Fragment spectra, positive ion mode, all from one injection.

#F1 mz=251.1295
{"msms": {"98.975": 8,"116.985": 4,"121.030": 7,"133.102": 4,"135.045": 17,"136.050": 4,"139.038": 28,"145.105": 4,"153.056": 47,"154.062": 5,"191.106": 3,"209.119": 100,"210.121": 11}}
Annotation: Ion C14H19O4+, likely [M+H]+ of C14H18O4; structure open. It comes off at 4.7 min.
Peaks:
  209.119 = C12H17O3+ (loss of C2H2O)
  153.056 = C8H9O3+ (loss of C6H10O)
  139.038 = C7H7O3+
  135.045 = C8H7O2+
  121.030 = C7H5O2+

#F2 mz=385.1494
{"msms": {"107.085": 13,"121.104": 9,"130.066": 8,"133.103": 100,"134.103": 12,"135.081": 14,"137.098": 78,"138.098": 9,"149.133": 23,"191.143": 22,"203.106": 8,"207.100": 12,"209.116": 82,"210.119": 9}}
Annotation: Tentative composition C16H26NaO9+. It comes off at 3.4 min.
Peaks:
  209.116 = C10H18NaO3+
  207.100 = C10H16NaO3+
  137.098 = C9H13O+
  135.081 = C9H11O+
  133.103 = C10H13+
  121.104 = C9H13+

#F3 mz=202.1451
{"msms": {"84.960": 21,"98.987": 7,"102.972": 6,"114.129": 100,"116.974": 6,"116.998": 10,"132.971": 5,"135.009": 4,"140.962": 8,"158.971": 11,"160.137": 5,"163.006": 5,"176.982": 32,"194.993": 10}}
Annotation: [M+H]+ of C10H19NO3, probably N-Acetylaminooctanoic acid, CCCCCCC(NC(C)=O)C(=O)O. It comes off at 4.1 min.
Peaks:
  114.129 = C7H16N+ (loss of C3H4O3)
Possible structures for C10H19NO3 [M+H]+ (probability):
  N-Acetylaminooctanoic acid, CCCCCCC(NC(C)=O)C(=O)O, p=0.72
  not listed, p=0.28

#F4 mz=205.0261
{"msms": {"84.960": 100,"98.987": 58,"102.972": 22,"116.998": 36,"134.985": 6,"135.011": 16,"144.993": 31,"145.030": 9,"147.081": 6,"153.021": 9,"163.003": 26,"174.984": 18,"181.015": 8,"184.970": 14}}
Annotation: Tentative composition C9H10KO3+. This ion alone may not settle the call. Some main peaks are unassigned, so the spectrum may be mixed. It comes off at 2.7 min.

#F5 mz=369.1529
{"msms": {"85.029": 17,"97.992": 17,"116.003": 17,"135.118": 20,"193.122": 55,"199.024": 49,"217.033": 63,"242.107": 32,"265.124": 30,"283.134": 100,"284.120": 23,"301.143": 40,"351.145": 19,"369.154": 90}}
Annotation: Tentative composition C16H26NaO8+. It comes off at 3.5 min.

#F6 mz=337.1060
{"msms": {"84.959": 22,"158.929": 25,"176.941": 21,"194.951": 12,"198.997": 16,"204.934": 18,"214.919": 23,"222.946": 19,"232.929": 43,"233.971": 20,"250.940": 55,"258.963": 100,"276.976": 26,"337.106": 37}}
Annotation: Tentative composition C18H18NaO5+. This ion alone may not settle the call. Some main peaks are unassigned, so the spectrum may be mixed. It comes off at 2.1 min.

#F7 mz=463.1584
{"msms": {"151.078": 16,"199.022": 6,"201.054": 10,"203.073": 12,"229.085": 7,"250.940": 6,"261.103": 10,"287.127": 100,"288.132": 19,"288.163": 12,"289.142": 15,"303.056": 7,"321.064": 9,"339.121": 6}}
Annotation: Tentative composition C21H28NaO10+. It comes off at 3.9 min.
Peaks:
  339.121 = C18H20NaO5+
  321.064 = C15H13O8+
  289.142 = C15H22NaO4+
  287.127 = C15H20NaO4+
  203.073 = C12H11O3+
  199.022 = C6H8NaO6+
  151.078 = C9H11O2+

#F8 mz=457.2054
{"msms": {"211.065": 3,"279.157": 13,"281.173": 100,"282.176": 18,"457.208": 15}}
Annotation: Ion C20H34NaO10+, likely [M+Na]+ of C20H34O10; structure open. This ion alone may not settle the call. It comes off at 4.0 min.
Peaks:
  457.208 = C20H34NaO10+ precursor
  281.173 = C14H26NaO4+
  279.157 = C14H24NaO4+

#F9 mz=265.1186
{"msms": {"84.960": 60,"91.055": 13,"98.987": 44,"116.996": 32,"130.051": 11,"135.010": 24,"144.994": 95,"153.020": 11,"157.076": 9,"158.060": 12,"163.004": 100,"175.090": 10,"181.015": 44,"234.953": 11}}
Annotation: [M+H]+ of C13H16N2O4, probably Phenylacetylglutamine, NC(=O)CCC(NC(=O)Cc1ccccc1)C(=O)O. Some main peaks are unassigned, so the spectrum may be mixed. It comes off at 2.1 min.

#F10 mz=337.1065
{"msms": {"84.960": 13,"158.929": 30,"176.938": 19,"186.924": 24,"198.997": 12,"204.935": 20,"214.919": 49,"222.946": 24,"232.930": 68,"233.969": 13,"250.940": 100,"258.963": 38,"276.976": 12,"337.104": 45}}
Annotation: Tentative composition C18H18NaO5+. This ion alone may not settle the call. Some main peaks are unassigned, so the spectrum may be mixed. It comes off at 5.0 min.

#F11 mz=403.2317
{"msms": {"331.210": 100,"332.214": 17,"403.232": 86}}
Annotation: Ion C18H36NaO8+, likely [M+Na]+ of C18H36O8; structure open. It comes off at 4.2 min.
Possible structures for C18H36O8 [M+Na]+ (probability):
  CC(O)COC(C)COC(C)COC(C)COC(C)COCCC(=O)O, p=0.30
  CCC(C)COCCOCCOCCOCCOCCOCCC(=O)O, p=0.12
  CC(O)COC(C)COC(C)COC(C)COC(C)COC(C)C(=O)O (in silico), p=0.03
  not listed, p=0.55

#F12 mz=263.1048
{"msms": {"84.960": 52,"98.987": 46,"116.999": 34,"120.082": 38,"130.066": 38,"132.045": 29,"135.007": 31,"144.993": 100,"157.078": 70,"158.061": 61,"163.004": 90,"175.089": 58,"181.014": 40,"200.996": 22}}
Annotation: Ion C13H15N2O4+, likely [M+H]+ of C13H14N2O4; structure open. It comes off at 2.2 min.
Peaks:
  175.089 = C10H11N2O+ (loss of C3H4O3)
  158.061 = C10H8NO+
  157.078 = C10H9N2+
  132.045 = C8H6NO+
  130.066 = C9H8N+
  120.082 = C8H10N+
Possible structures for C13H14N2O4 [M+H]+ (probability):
  2-acetamido-3-(2-oxo-1,3-dihydroindol-3-yl)propanoic acid, CC(=O)NC(CC1C(=O)Nc2ccccc21)C(=O)O, p=0.30
  CC(=O)N1C(C(=O)O)CC2(O)c3ccccc3NC12, p=0.15
  not listed, p=0.55

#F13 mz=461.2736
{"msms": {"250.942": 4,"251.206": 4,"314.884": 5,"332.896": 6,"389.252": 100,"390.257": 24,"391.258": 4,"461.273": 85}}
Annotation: Ion C21H42NaO9+, likely [M+Na]+ of C21H42O9; structure open. This ion alone may not settle the call. It comes off at 4.6 min.

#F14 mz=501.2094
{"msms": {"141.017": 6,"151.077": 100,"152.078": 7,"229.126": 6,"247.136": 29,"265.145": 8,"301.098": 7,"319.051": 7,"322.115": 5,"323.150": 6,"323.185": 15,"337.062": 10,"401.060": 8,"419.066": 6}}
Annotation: Tentative composition C26H30FN2O7+. This scan alone may not settle the call. It comes off at 3.8 min.
Peaks:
  301.098 = C16H14FN2O3+

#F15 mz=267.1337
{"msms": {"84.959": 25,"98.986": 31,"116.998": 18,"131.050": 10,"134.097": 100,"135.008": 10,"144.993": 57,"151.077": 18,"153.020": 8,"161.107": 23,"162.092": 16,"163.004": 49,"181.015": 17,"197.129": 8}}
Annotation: Composition C13H19N2O4+; not identified further. This scan alone may not settle the call. Some main peaks are unassigned, so the spectrum may be mixed. It comes off at 3.3 min.

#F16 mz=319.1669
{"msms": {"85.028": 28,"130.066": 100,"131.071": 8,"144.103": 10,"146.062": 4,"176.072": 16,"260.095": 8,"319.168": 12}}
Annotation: Tentatively C[N+](C)(C)CC(CC(=O)[O-])OC(=O)Cc1c[nH]c2ccccc12 (C17H22N2O4, [M+H]+). It comes off at 2.9 min.
Peaks:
  319.168 = C17H23N2O4+ precursor
  260.095 = C14H14NO4+ (loss of C3H9N)
  176.072 = C10H10NO2+
  144.103 = C7H14NO2+
  130.066 = C9H8N+
  85.028 = C4H5O2+
Possible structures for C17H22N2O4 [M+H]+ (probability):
  C[N+](C)(C)CC(CC(=O)[O-])OC(=O)Cc1c[nH]c2ccccc12, p=0.63
  not listed, p=0.37

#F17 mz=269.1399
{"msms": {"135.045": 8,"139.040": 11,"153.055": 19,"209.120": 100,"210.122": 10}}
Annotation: Tentatively CCCCCc1oc(CCC(=O)O)c(C(=O)O)c1C (C14H20O5, [M+H]+). It comes off at 4.7 min.
Peaks:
  209.120 = C12H17O3+ (loss of C2H4O2)
  153.055 = C8H9O3+
  139.040 = C7H7O3+
  135.045 = C8H7O2+
Possible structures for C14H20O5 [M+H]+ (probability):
  CCCCCc1oc(CCC(=O)O)c(C(=O)O)c1C, p=0.62
  not listed, p=0.38

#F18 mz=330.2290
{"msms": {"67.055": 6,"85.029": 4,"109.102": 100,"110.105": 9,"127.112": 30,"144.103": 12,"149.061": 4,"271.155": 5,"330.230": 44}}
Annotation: Ion C17H32NO5+, likely [M+H]+ of C17H31NO5; structure open. It comes off at 3.8 min.
Peaks:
  330.230 = C17H32NO5+ precursor
  271.155 = C14H23O5+ (loss of C3H9N)
  149.061 = C9H9O2+
  144.103 = C7H14NO2+
  127.112 = C8H15O+
  109.102 = C8H13+
  67.055 = C5H7+

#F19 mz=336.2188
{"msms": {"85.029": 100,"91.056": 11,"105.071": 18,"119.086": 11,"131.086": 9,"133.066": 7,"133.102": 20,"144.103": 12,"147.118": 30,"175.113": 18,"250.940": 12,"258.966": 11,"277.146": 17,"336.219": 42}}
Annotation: Ion C19H30NO4+, likely [M+H]+ of C19H29NO4; structure open. It comes off at 4.3 min.
Peaks:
  336.219 = C19H30NO4+ precursor
  277.146 = C16H21O4+ (loss of C3H9N)
  175.113 = C12H15O+
  147.118 = C11H15+
  144.103 = C7H14NO2+
  133.102 = C10H13+
  133.066 = C9H9O+
  131.086 = C10H11+
  119.086 = C9H11+
  105.071 = C8H9+
  91.056 = C7H7+
  85.029 = C4H5O2+

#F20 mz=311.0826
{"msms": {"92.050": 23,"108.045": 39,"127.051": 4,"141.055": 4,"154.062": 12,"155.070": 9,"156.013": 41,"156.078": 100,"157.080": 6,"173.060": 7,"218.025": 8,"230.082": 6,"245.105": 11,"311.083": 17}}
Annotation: [M+H]+ of C12H14N4O4S, probably Sulfadimethoxine, COc1cc(NS(=O)(=O)c2ccc(N)cc2)nc(OC)n1. It comes off at 3.8 min.
Peaks:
  311.083 = C12H15N4O4S+ precursor
  245.105 = C12H13N4O2+ (loss of H2O2S)
  218.025 = C6H8N3O4S+ from *S(=O)(=O)Nc1cc(OC)nc(OC)n1
  156.078 = C6H10N3O2+ from *Nc1cc(OC)nc(OC)n1
  156.013 = C6H6NO2S+ from *S(=O)(=O)c1ccc(N)cc1
  154.062 = C6H8N3O2+ from *Nc1cc(OC)nc(OC)n1
  127.051 = C5H7N2O2+
  108.045 = C6H6NO+
  92.050 = C6H6N+ from *c1ccc(N)cc1
Possible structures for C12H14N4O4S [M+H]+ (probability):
  Sulfadimethoxine, COc1cc(NS(=O)(=O)c2ccc(N)cc2)nc(OC)n1, p=0.79
  sulphamoprine, COc1cc(OC)nc(NS(=O)(=O)c2ccc(N)cc2)n1, p=0.09
  Sulfadoxine, COc1ncnc(NS(=O)(=O)c2ccc(N)cc2)c1OC, p=0.05
  not listed, p=0.07

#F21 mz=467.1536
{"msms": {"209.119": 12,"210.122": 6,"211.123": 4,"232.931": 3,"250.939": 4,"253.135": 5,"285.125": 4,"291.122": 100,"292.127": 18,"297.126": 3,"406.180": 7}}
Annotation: Ion C20H28NaO11+, likely [M+Na]+ of C20H28O11; structure open. It comes off at 4.7 min.
Peaks:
  291.122 = C14H20NaO5+
  209.119 = C12H17O3+

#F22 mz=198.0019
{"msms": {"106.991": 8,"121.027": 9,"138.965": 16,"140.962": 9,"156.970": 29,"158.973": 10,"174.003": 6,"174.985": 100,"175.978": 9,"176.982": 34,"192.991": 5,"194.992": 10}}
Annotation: Reads as inorganic or metal-containing ion. It comes off at 2.3 min.

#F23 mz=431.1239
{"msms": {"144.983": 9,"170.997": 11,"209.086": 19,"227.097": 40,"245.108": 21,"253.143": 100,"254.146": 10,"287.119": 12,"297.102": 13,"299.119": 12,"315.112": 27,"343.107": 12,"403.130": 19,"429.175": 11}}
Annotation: Reads as metal adduct ion. This scan alone may not settle the call. It comes off at 3.6 min.

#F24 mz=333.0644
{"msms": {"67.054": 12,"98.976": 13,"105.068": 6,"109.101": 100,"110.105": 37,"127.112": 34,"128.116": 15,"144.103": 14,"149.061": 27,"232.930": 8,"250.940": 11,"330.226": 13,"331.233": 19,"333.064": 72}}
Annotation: [M+Na]+ of C12H14N4O4S, probably Sulfadimethoxine, COc1cc(NS(=O)(=O)c2ccc(N)cc2)nc(OC)n1. This ion alone may not settle the call. It comes off at 3.9 min.
Peaks:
  333.064 = C12H14N4NaO4S+ precursor
  149.061 = C9H9O2+
  98.976 = H3O4S+
  67.054 = C5H7+

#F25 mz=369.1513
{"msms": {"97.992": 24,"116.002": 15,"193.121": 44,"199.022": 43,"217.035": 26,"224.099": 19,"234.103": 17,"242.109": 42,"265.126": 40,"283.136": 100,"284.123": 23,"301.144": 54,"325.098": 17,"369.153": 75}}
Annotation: Composition C16H26NaO8+; not identified further. This scan alone may not settle the call. It comes off at 3.5 min.

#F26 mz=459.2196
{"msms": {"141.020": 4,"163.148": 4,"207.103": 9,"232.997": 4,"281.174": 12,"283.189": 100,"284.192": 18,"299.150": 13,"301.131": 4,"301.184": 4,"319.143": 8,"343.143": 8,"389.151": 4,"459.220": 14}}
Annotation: Ion C20H36NaO10+, likely [M+Na]+ of C20H36O10; structure open. It comes off at 4.5 min.
Peaks:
  459.220 = C20H36NaO10+ precursor
  319.143 = C14H23O8+
  301.131 = C14H21O7+
  283.189 = C14H28NaO4+

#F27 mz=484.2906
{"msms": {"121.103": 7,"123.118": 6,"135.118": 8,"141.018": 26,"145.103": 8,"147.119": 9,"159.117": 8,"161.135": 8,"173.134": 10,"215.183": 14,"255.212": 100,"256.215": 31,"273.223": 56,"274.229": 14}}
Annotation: [M+NH4]+ of C25H38O8; probably Androsterone glucuronide, CC12CCC3C(CCC4CC(OC5OC(C(=O)O)C(O)C(O)C5O)CCC43C)C1CCC2=O or a near isomer. It comes off at 4.8 min.
Peaks:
  273.223 = C19H29O+
  255.212 = C19H27+
  215.183 = C16H23+
  173.134 = C13H17+
  161.135 = C12H17+
  159.117 = C12H15+
  147.119 = C11H15+
  145.103 = C11H13+
  141.018 = C6H5O4+
  135.118 = C10H15+
  123.118 = C9H15+
  121.103 = C9H13+
Possible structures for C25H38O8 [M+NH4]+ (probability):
  Androsterone glucuronide, CC12CCC3C(CCC4CC(OC5OC(C(=O)O)C(O)C(O)C5O)CCC43C)C1CCC2=O, p=0.73
  5alpha-dihydrotestosterone 17-O-(beta-glucuronate), CC12CCC(=O)CC1CCC1C2CCC2(C)C(OC3OC(C(=O)O)C(O)C(O)C3O)CCC12, p=0.05
  not listed, p=0.22

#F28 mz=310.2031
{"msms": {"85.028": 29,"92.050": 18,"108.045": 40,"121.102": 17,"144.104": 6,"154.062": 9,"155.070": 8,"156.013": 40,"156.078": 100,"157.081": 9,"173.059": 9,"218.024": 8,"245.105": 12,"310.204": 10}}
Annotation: Composition C17H28NO4+; not identified further. Class: Fatty Acyls. This scan alone may not settle the call. It comes off at 3.8 min.
Peaks:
  310.204 = C17H28NO4+ precursor
  155.070 = C8H11O3+
  144.104 = C7H14NO2+
  121.102 = C9H13+
  108.045 = C6H6NO+
  92.050 = C6H6N+
  85.028 = C4H5O2+

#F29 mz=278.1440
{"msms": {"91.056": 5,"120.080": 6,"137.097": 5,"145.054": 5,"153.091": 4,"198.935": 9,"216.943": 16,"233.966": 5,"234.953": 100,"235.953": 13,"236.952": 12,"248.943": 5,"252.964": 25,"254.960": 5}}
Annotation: Tentative composition C12H24NO4S+. This scan alone may not settle the call. Some main peaks are unassigned, so the spectrum may be mixed. It comes off at 3.0 min.

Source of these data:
Organism or sample type: Homo sapiens
Instrument: impact
Preparation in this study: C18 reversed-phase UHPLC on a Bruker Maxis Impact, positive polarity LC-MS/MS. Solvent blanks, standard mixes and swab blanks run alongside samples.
Clinical group: type 1 diabetes
Method: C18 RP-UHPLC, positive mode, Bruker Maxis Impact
Material: Urine
Dataset: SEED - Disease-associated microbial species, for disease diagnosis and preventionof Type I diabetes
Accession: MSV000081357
